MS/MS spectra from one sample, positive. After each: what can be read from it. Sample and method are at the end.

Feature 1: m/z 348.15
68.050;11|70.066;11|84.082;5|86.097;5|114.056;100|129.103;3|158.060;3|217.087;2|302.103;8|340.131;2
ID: By mass alone: 86.097 C5H12N+, 70.066 C4H8N+, 68.050 C4H6N+. Formula: undetermined. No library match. Eluted at 619 s.

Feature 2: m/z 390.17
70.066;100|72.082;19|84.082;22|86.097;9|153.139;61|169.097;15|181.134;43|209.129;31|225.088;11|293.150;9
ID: By mass alone: 84.082 C5H10N+, 72.082 C4H10N+, 70.066 C4H8N+. Formula: undetermined. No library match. Eluted at 628 s.

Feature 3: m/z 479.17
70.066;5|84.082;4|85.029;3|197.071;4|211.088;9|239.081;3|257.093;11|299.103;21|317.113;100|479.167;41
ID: Formula: undetermined. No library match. Eluted at 624 s.

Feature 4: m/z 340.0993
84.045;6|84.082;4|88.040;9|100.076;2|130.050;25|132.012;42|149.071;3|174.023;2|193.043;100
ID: By mass alone: 88.040 C3H6NO2+, 84.045 C4H6NO+. Formula: undetermined. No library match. Eluted at 622 s.

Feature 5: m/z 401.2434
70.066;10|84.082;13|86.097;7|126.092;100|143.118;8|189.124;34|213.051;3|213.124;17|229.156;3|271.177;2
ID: By mass alone: 86.097 C5H12N+, 84.082 C5H10N+, 70.066 C4H8N+. Formula: undetermined. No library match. Eluted at 625 s.

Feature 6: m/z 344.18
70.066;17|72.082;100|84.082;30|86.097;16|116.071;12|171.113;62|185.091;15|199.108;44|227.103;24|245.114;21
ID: By mass alone: 84.082 C5H10N+, 72.082 C4H10N+, 70.066 C4H8N+. Formula: undetermined. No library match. Eluted at 620 s.

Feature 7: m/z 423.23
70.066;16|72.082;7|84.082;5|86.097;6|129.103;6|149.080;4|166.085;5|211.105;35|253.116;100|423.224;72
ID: By mass alone: 86.097 C5H12N+, 72.082 C4H10N+, 70.066 C4H8N+. Formula: undetermined. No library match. Eluted at 625 s.

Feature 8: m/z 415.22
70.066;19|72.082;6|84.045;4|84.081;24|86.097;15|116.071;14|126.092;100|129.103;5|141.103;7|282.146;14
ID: By mass alone: 86.097 C5H12N+, 84.081 C5H10N+, 70.066 C4H8N+. Formula: undetermined. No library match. Eluted at 624 s.

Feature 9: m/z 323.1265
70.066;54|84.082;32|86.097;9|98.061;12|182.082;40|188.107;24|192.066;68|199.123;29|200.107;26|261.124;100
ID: By mass alone: 86.097 C5H12N+, 84.082 C5H10N+, 70.066 C4H8N+. Formula: undetermined. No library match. Eluted at 619 s.

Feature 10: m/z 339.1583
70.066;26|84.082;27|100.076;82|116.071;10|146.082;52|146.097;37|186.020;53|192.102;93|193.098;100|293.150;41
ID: By mass alone: 116.071 C5H10NO2+, 84.082 C5H10N+, 70.066 C4H8N+. Formula: undetermined. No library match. Eluted at 626 s.

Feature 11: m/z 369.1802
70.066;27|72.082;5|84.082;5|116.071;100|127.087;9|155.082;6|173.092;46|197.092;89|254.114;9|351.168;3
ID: By mass alone: 116.071 C5H10NO2+, 84.082 C5H10N+, 70.066 C4H8N+. Formula: undetermined. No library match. Eluted at 626 s.

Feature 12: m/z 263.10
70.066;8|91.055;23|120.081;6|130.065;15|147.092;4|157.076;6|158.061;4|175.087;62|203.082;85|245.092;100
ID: By mass alone: 91.055 C7H7+, 70.066 C4H8N+. Formula: undetermined. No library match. Eluted at 628 s.

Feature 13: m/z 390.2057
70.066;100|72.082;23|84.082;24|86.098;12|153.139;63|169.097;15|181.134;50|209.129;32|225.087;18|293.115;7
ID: By mass alone: 84.082 C5H10N+, 72.082 C4H10N+, 70.066 C4H8N+. Formula: undetermined. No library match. Eluted at 627 s.

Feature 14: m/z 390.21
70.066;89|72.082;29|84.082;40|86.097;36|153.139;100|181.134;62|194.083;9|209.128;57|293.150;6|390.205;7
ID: By mass alone: 86.097 C5H12N+, 84.082 C5H10N+, 70.066 C4H8N+. Formula: undetermined. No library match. Eluted at 623 s.

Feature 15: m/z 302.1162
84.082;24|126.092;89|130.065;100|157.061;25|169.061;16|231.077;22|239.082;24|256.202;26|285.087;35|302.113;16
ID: By mass alone: 84.082 C5H10N+. Formula: undetermined. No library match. Eluted at 629 s.

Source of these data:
Organism or sample type: Streptomyces coelicolor
MS platform: Diones UltiMate 3000
Preparation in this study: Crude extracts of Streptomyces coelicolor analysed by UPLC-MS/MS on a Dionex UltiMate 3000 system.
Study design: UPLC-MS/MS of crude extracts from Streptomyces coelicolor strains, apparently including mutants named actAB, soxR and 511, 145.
Project: Streptomyces data August 2019
